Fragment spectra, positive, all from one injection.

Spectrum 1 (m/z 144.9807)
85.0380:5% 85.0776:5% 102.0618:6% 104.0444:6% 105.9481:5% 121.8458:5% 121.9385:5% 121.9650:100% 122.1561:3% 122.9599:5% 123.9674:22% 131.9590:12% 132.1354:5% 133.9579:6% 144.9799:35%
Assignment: Ion formula probably C2H7ClO3P+. A better scan would help confirm this. Some main peaks are unassigned, so the spectrum may be mixed. Retention time: 9.8 min.

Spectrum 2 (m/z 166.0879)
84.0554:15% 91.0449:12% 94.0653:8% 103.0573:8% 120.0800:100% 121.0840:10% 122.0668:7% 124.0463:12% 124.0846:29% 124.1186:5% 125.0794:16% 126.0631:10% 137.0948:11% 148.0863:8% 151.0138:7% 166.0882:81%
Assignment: Low-mass fragments fit 94.0653 C6H8N+. Formula: undetermined. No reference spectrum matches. Retention time: 9.8 min.

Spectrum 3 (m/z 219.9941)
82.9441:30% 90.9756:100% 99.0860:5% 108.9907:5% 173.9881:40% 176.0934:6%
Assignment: Mass differences fit CH2O2 to 173.9881. Tentative formulas, best first: C5H7N3O3PS+ (64% of fragment height). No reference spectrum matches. Retention time: 9.9 min.

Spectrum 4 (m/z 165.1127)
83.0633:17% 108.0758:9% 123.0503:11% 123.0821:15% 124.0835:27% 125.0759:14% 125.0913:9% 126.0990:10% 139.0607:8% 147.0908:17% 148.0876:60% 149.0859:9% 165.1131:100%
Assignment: Composition C8H13N4+; not identified further. A better scan would help confirm this. Retention time: 10.0 min.

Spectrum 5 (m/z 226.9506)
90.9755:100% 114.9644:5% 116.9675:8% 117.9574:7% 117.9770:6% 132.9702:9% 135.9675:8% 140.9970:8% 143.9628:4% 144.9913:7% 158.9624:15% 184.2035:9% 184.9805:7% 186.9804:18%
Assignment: Probably not a sample metabolite as such: salt cluster ion, C3H3O6Na4+. Retention time: 10.0 min.

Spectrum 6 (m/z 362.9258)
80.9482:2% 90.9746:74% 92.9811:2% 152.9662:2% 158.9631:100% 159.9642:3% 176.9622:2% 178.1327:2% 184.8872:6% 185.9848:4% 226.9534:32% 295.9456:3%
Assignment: Probably not a sample metabolite as such: salt cluster ion, C5H5O10Na6+. Retention time: 10.0 min.

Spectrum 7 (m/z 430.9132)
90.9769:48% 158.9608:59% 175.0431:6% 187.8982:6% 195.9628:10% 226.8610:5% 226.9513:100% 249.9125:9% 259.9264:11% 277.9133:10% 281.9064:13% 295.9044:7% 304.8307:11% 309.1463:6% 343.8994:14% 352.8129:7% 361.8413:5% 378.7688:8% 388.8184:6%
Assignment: Reads as inorganic or metal-containing ion. Retention time: 10.0 min.

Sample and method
Source given for the study: Homo sapiens
Acquired on: maXis
Study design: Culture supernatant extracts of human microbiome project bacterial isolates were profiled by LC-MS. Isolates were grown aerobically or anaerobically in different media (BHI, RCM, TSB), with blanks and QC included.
Run details: method: C18 reverse phase, positive ESI, maXis Impact HD; material: culture supernatant; extract: SPE, 100% methanol elution; setting: anaerobic; strain: Veillonella montpellierensis DNF00314; medium: tryptic soy broth
Title: HMP cultures full set
Keywords: bacteria, cultures, gut
